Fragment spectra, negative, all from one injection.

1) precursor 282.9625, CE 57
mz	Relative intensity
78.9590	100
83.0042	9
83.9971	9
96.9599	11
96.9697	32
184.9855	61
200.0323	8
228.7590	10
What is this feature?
Likely inorganic or metal-containing ion. A better scan would help confirm this. Elutes at 9.7 min.

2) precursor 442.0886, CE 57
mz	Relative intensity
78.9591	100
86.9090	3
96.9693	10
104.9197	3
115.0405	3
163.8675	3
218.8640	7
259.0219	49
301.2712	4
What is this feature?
Ranked ion formulas (unconfirmed): C11H26NO13P2-, score 0.64. Assuming C11H26NO13P2-: fragment formulas: 259.0219 C6H12O9P-, 96.9693 H2O4P-, 78.9591 O3P-. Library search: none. Elutes at 9.7 min.

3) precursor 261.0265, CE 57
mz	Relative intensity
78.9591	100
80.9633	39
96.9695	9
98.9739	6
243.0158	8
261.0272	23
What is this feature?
Likely inorganic or metal-containing ion. Elutes at 9.7 min.

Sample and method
Source: Homo sapiens
MS platform: Thermo Q Exactive HF hybrid Orbitrap
Run details: time: 4 days; treatment: mock infection (DMEM only); strain: A549; material: A549 cells; genotype: Human
Title: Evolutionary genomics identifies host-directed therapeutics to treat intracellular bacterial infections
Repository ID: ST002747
